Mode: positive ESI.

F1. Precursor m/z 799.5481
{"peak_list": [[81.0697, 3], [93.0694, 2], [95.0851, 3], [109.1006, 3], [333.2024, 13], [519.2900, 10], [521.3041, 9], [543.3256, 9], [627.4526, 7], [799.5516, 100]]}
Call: Small ions: 109.1006 C8H13+, 95.0851 C7H11+, 93.0694 C7H9+, 81.0697 C6H9+. Formula: undetermined. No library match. RT = 372 s

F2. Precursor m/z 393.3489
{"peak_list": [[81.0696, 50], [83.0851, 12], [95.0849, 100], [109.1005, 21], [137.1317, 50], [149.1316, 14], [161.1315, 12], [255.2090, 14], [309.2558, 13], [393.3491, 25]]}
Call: Best ion formula, uncertain: C29H45+. RT = 402 s.
Peaks:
  81.0696 = C6H9+
  83.0851 = C6H11+
  95.0849 = C7H11+
  109.1005 = C8H13+
  137.1317 = C10H17+
  149.1316 = C11H17+
  161.1315 = C12H17+
  255.2090 = C19H27+ (C10H18 lost)
  309.2558 = C23H33+ (C6H12 lost)
  393.3491 = precursor

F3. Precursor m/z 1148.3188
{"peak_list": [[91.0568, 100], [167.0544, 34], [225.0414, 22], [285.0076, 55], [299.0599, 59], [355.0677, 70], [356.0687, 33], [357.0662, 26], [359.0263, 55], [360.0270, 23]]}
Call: Reads as siloxane background ion. RT = 365 s

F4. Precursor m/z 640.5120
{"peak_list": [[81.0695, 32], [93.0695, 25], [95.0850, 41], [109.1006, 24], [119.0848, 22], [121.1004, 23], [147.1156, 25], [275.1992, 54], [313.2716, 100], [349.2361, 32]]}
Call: Best ion formula, uncertain: C37H70NO7+. RT = 356 s.
Peaks:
  81.0695 = C6H9+
  93.0695 = C7H9+
  95.0850 = C7H11+
  109.1006 = C8H13+
  119.0848 = C9H11+
  121.1004 = C9H13+
  147.1156 = C11H15+
  275.1992 = C18H27O2+
  313.2716 = C19H37O3+
  349.2361 = C21H33O4+

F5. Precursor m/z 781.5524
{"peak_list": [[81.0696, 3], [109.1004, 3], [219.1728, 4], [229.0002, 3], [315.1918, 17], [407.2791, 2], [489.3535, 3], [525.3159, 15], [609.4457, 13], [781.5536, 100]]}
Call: Small ions: 109.1004 C8H13+, 81.0696 C6H9+. Formula: undetermined. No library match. RT = 384 s

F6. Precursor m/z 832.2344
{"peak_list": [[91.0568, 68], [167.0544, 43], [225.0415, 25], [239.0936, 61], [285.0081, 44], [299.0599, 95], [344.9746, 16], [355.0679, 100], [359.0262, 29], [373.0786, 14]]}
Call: Reads as siloxane background ion. RT = 410 s

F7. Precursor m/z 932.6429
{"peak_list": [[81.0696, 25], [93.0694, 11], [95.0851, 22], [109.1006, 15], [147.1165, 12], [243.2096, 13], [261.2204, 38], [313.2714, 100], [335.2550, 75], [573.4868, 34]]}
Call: Small ions: 147.1165 C11H15+, 109.1006 C8H13+, 95.0851 C7H11+, 93.0694 C7H9+, 81.0696 C6H9+. Formula: undetermined. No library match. RT = 401 s

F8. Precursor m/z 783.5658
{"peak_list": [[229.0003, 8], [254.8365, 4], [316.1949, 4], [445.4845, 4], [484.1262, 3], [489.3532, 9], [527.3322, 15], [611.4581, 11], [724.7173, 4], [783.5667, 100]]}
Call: Formula: undetermined. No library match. RT = 384 s

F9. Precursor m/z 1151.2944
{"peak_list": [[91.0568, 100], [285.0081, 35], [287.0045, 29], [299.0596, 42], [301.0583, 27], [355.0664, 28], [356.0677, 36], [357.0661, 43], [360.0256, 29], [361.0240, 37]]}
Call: Formula: undetermined. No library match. RT = 367 s

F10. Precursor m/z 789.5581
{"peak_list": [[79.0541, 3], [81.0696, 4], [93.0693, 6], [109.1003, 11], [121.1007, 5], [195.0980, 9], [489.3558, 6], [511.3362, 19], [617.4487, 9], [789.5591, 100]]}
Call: Small ions: 121.1007 C9H13+, 109.1003 C8H13+, 93.0693 C7H9+, 81.0696 C6H9+, 79.0541 C6H7+. Formula: undetermined. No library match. RT = 390 s

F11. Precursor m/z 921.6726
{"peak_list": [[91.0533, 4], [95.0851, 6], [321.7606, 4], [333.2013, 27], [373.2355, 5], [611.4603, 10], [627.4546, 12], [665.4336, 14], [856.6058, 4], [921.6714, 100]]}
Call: Small ions: 95.0851 C7H11+, 91.0533 C7H7+. Commonly read as 91.0533 (benzyl or tropylium), though other structures fit. Formula: undetermined. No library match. RT = 405 s

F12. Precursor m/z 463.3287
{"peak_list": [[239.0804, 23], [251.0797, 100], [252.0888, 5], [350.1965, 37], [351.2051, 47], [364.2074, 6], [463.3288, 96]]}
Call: [M+H]+ of C30H42N2O2; a weak lead is 1,4-bis(octylamino)anthracene-9,10-dione, CCCCCCCCNc1ccc(NCCCCCCCC)c2c1C(=O)c1ccccc1C2=O or something close to it. Likely class: Anthracenes. RT = 379 s.
Possible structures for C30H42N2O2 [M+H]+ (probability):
  1,4-bis(octylamino)anthracene-9,10-dione, CCCCCCCCNc1ccc(NCCCCCCCC)c2c1C(=O)c1ccccc1C2=O 26%
  1,4-bis(2-ethylhexylamino)anthracene-9,10-dione, CCCCC(CC)CNc1ccc(NCC(CC)CCCC)c2c1C(=O)c1ccccc1C2=O 26%
  something else 48%
Peaks:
  239.0804 = C14H11N2O2+
  251.0797 = C15H11N2O2+
  350.1965 = C22H26N2O2+•
  351.2051 = C22H27N2O2+ (C8H16 lost)
  463.3288 = precursor

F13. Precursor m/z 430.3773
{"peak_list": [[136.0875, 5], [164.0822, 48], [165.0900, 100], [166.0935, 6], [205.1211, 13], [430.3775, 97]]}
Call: Formula: undetermined. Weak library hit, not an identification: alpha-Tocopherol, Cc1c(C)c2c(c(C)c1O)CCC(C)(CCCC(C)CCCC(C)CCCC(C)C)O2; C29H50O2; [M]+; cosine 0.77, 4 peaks. RT = 389 s

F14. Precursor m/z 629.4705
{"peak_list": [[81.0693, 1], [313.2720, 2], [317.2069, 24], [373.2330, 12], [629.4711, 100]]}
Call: Best ion formula, uncertain: C37H66NaO6+. RT = 376 s.
Peaks:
  81.0693 = C6H9+
  313.2720 = C19H37O3+
  317.2069 = C18H30NaO3+
  373.2330 = C21H34NaO4+
  629.4711 = precursor

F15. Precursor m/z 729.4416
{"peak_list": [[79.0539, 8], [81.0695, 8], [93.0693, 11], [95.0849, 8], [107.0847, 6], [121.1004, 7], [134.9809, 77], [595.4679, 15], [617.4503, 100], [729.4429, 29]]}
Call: Composition C40H67NaO8P+; not identified further. Likely class: Glycerophospholipids. RT = 374 s.
Peaks:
  79.0539 = C6H7+
  81.0695 = C6H9+
  93.0693 = C7H9+
  95.0849 = C7H11+
  107.0847 = C8H11+
  121.1004 = C9H13+
  134.9809 = CH5NaO4P+
  729.4429 = precursor

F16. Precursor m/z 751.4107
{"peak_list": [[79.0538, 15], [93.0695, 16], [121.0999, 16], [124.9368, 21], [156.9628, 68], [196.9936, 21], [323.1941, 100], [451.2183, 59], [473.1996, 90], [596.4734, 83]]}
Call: Small ions: 121.0999 C9H13+, 93.0695 C7H9+, 79.0538 C6H7+. Formula: undetermined. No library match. RT = 378 s

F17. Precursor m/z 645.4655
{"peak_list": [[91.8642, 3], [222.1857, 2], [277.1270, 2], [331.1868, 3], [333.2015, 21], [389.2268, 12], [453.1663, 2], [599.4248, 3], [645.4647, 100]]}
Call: C37H66NaO7+; most likely C37H66O7 as [M+Na]+. No structure assigned. RT = 360 s.
Possible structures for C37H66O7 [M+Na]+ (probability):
  Bullatacin, CCCCCCCCCCC(O)C1CCC(C2CCC(C(O)CCCCCCCCCCC(O)CC3=CC(C)OC3=O)O2)O1 27%
  something else 73%
Peaks:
  277.1270 = C12H21O7+
  331.1868 = C18H28NaO4+
  333.2015 = C18H30NaO4+
  389.2268 = C21H34NaO5+
  599.4248 = C35H60NaO6+ (C2H6O lost)
  645.4647 = precursor

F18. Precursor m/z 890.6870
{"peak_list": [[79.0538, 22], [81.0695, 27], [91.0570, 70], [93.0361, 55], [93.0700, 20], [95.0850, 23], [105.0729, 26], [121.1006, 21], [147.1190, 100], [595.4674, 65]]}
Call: Small ions: 121.1006 C9H13+, 95.0850 C7H11+, 81.0695 C6H9+, 79.0538 C6H7+. Formula: undetermined. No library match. RT = 359 s

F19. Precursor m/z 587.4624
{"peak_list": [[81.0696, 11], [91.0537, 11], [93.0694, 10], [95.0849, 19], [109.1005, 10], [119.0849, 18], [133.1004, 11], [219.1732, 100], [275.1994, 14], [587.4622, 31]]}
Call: Best ion formula, uncertain: C37H63O5+. This ion alone may not settle the call. RT = 369 s.
Peaks:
  81.0696 = C6H9+
  91.0537 = C7H7+
  93.0694 = C7H9+
  95.0849 = C7H11+
  109.1005 = C8H13+
  119.0849 = C9H11+
  133.1004 = C10H13+
  219.1732 = C15H23O+
  275.1994 = C18H27O2+
  587.4622 = precursor

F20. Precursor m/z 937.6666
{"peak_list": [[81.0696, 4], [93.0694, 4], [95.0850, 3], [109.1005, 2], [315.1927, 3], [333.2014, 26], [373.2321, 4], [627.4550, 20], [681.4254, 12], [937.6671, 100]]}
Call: Small ions: 109.1005 C8H13+, 95.0850 C7H11+, 93.0694 C7H9+, 81.0696 C6H9+. Formula: undetermined. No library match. RT = 388 s

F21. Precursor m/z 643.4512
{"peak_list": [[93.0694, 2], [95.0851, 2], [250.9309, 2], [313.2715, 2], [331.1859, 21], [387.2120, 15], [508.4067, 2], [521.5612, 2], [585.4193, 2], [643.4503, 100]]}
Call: Best ion formula, uncertain: C37H64NaO7+. RT = 362 s.
Peaks:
  93.0694 = C7H9+
  95.0851 = C7H11+
  313.2715 = C19H37O3+
  331.1859 = C18H28NaO4+
  387.2120 = C21H32NaO5+
  643.4503 = precursor

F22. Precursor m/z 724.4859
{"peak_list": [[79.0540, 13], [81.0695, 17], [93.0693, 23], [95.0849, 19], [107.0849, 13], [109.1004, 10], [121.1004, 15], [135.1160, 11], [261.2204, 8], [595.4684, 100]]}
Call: Best ion formula, uncertain: C40H71NO8P+. RT = 410 s.
Peaks:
  79.0540 = C6H7+
  81.0695 = C6H9+
  93.0693 = C7H9+
  95.0849 = C7H11+
  107.0849 = C8H11+
  109.1004 = C8H13+
  121.1004 = C9H13+
  135.1160 = C10H15+
  261.2204 = C18H29O+
  595.4684 = C39H63O4+ (CH8NO4P lost)

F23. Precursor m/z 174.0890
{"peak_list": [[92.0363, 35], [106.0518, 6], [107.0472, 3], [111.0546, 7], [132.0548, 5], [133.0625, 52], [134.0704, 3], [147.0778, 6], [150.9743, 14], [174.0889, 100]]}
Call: Losses from the precursor: HCN to 147.0778. Small ions: 134.0704 C7H8N3+, 132.0548 C7H6N3+. Formula: undetermined. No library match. RT = 357 s

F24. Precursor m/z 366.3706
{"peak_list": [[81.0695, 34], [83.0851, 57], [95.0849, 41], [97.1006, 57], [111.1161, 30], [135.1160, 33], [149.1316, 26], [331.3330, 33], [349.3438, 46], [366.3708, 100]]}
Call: C24H48NO+; most likely C24H47NO as [M+H]+. No structure assigned. Likely class: Fatty Acyls. RT = 395 s.
Peaks:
  81.0695 = C6H9+
  83.0851 = C6H11+
  95.0849 = C7H11+
  97.1006 = C7H13+
  111.1161 = C8H15+
  135.1160 = C10H15+
  149.1316 = C11H17+
  331.3330 = C24H43+ (H2O + NH3 lost)
  349.3438 = C24H45O+ (NH3 lost)
  366.3708 = precursor

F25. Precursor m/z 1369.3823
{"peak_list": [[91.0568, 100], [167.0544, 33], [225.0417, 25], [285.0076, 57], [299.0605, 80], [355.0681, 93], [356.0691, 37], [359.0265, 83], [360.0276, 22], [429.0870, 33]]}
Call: Reads as siloxane background ion. RT = 398 s

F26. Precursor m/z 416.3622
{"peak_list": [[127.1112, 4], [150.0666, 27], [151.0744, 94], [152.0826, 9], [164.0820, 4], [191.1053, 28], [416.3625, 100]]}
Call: Candidate ion formulas, none certain: C24H51NO2P+ 0.13. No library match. RT = 381 s

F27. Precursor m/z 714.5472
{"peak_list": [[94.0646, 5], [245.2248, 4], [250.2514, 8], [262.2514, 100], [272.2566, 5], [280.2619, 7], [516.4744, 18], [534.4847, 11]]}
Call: Tentatively the lipid HexCer 34:2;O3 (C40H75NO9, [M+H]+). RT = 411 s.
Peaks:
  94.0646 = C6H8N+
  245.2248 = C18H29+
  250.2514 = C17H32N+
  262.2514 = C18H32N+
  272.2566 = C16H34NO2+
  280.2619 = C18H34NO+
  516.4744 = C34H62NO2+ (C6H14O7 lost)
  534.4847 = C34H64NO3+ (C6H12O6 lost)

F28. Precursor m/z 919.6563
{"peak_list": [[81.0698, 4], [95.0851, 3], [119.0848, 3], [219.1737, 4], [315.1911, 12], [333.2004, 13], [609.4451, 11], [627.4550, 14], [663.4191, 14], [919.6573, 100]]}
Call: Small ions: 119.0848 C9H11+, 95.0851 C7H11+, 81.0698 C6H9+. Formula: undetermined. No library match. RT = 407 s

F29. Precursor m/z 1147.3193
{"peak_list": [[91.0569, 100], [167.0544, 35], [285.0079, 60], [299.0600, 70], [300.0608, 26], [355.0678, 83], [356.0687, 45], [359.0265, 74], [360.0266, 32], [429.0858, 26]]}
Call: Reads as siloxane background ion. RT = 371 s

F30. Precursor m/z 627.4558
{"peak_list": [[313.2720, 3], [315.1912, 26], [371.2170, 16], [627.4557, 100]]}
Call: Best ion formula, uncertain: C37H64NaO6+. RT = 369 s.
Peaks:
  313.2720 = C19H37O3+
  315.1912 = C18H28NaO3+
  371.2170 = C21H32NaO4+
  627.4557 = precursor

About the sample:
Source: Cucumis melo
Acquired on: Q Exactive
Preparation in this study: Radicles extracted with methanol; C18 UHPLC (Kinetex 50x2 mm) with water/acetonitrile + 0.1% formic acid gradient; Q-Exactive positive-mode data-dependent MS/MS.
Sample: treatment: TasA; material: seed radicle
Study: Bacterized roots 3 (missing samples)
